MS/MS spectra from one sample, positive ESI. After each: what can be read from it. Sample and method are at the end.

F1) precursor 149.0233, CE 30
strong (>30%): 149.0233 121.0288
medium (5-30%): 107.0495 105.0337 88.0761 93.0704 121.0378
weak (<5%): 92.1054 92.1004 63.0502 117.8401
Ion formula C8H5O3+; adduct and structure open. This scan alone may not settle the call. Confidence 0.98. RT = 0.7 min.
Assigned peaks: 149.0233 precursor; 121.0288 C7H5O2+ (loss of CO); 105.0337 C7H5O+ (loss of CO2)

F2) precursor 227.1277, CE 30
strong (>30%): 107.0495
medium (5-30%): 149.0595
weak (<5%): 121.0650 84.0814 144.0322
C12H19O4+; most likely C12H18O4 as [M+H]+. No structure assigned. Confidence 0.84. RT = 0.6 min.
Assigned peaks: 149.0595 C9H9O2+ (loss of C3H10O2); 121.0650 C8H9O+; 107.0495 C7H7O+

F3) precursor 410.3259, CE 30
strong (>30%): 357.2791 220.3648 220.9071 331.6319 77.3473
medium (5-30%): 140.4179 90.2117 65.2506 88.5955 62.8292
Ion formula C24H44NO4+; adduct and structure open. This scan alone may not settle the call. Much of the strong signal is not assigned to this ion. RT = 0.8 min

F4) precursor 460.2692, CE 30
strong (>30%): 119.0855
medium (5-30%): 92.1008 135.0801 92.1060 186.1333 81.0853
Best ion formula, uncertain: C26H38NO6+. This scan alone may not settle the call. Confidence 0.70. RT = 0.7 min.
Assigned peaks: 135.0801 C9H11O+; 119.0855 C9H11+

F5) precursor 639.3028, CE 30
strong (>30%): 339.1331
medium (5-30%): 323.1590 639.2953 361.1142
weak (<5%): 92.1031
Ranked ion formulas (unconfirmed): C36H44N2NaO7+, score 0.08. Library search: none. RT = 0.6 min

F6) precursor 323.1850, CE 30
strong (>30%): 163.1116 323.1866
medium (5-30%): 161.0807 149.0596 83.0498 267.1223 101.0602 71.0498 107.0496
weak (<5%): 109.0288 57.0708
Best ion formula, uncertain: C18H27O5+. Confidence 0.60. RT = 0.8 min.
Assigned peaks: 323.1866 precursor; 163.1116 C11H15O+; 161.0807 C7H13O4+; 149.0596 C9H9O2+; 109.0288 C6H5O2+; 107.0496 C7H7O+; 101.0602 C5H9O2+; 83.0498 C5H7O+; 71.0498 C4H7O+; 57.0708 C4H9+
Chance of each structure for C18H26O5 [M+H]+: CC(C)(C)c1cc(CCC(=O)OCC2(CO)COC2)ccc1O (in silico), p=0.14; other, p=0.86

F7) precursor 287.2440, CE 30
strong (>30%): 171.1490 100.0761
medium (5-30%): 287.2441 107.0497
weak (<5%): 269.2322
[M+H]+ of C14H30N4O2; best candidate, uncertain: N1,N12-Diacetylspermine, CC(=O)NCCCNCCCCNCCCNC(C)=O. Likely class: Carboximidic acids and derivatives. Confidence 0.68. RT = 0.7 min.
Assigned peaks: 287.2441 precursor; 171.1490 C9H19N2O+; 107.0497 C7H7O+; 100.0761 C5H10NO+
Chance of each structure for C14H30N4O2 [M+H]+: N1,N12-Diacetylspermine, CC(=O)NCCCNCCCCNCCCNC(C)=O, p=0.68; other, p=0.32

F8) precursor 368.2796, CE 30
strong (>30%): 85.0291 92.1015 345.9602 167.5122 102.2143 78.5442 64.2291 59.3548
Best ion formula, uncertain: C21H38NO4+. Much of the strong signal is not assigned to this ion. RT = 0.7 min

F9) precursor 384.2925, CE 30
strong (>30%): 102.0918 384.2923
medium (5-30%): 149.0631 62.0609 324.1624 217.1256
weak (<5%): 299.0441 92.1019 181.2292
By mass alone: 102.0918 C5H12NO+. Ranked ion formulas (unconfirmed): C22H42NO2S+, score 0.13. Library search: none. RT = 0.6 min

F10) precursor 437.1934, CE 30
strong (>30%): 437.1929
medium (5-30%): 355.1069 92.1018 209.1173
Best ion formula, uncertain: C24H30NaO6+. Another ion of the same compound would help confirm this. RT = 0.7 min

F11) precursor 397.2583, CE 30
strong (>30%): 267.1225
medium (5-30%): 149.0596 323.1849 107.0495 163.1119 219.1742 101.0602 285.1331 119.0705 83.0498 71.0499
Ion formula C22H37O6+; adduct and structure open. RT = 0.7 min

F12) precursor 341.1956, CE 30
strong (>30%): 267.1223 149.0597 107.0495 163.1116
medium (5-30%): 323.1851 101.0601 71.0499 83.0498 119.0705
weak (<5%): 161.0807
C18H29O6+; most likely C18H28O6 as [M+H]+. No structure assigned. Likely class: Benzene and substituted derivatives. Confidence 1.00. RT = 0.8 min.
Assigned peaks: 163.1116 C11H15O+; 161.0807 C7H13O4+; 149.0597 C9H9O2+; 119.0705 C5H11O3+; 107.0495 C7H7O+; 101.0601 C5H9O2+; 83.0498 C5H7O+; 71.0499 C4H7O+
Chance of each structure for C18H28O6 [M+H]+: CC(C)(C)c1cc(CCC(=O)OCC(CO)(CO)CO)ccc1O (in silico), p=0.21; other, p=0.79

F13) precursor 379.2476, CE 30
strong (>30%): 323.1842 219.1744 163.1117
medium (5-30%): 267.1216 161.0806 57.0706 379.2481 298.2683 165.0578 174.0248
Best ion formula, uncertain: C22H35O5+. Confidence 0.81. RT = 0.8 min.
Assigned peaks: 379.2481 precursor; 219.1744 C15H23O+; 163.1117 C11H15O+; 161.0806 C7H13O4+; 57.0706 C4H9+
Chance of each structure for C22H36O6 [M+H-H2O]+: CC(C)(C)c1cc(CCC(=O)OCC(CO)(CO)CO)cc(C(C)(C)C)c1O, p=0.30; other, p=0.70

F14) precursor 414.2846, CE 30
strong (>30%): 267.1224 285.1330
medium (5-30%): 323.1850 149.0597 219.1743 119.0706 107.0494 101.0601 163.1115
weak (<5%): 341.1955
Ion formula C22H40NO6+; adduct and structure open. Much of the strong signal is not assigned to this ion. RT = 0.8 min

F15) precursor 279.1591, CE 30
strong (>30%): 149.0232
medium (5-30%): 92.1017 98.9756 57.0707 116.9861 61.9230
[M+H]+ of C16H22O4; best candidate, uncertain: MEHP, CCCCC(CC)COC(=O)c1ccccc1C(=O)O. Likely class: Benzene and substituted derivatives. Confidence 0.53. The spectrum may be mixed. RT = 0.7 min.
Assigned peaks: 149.0232 C8H5O3+; 57.0707 C4H9+
Chance of each structure for C16H22O4 [M+H]+: MEHP, CCCCC(CC)COC(=O)c1ccccc1C(=O)O, p=0.53; Dibutyl phthalate, CCCCOC(=O)c1ccccc1C(=O)OCCCC, p=0.08; Octyl hydrogen phthalate, CCCCCCCCOC(=O)c1ccccc1C(=O)O, p=0.06; Diisobutyl phthalate, CC(C)COC(=O)c1ccccc1C(=O)OCC(C)C, p=0.04; other, p=0.29

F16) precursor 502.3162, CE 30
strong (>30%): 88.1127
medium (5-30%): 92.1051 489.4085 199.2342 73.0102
By mass alone: 88.1127 C5H14N+. Ranked ion formulas (unconfirmed): C29H44NO6+, score 0.12. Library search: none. RT = 0.7 min

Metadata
Sample origin: Homo sapiens
MS platform: Thermo Q Exactive Orbitrap
Study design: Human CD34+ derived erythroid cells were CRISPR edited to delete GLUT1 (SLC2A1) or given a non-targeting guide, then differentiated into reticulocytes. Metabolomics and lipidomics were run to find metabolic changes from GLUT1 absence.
Sample: extract: MeOH:MeCN:H2O (5:3:2); method: lipidomics, positive mode; material: cultured CD34+-derived reticulocytes
Project: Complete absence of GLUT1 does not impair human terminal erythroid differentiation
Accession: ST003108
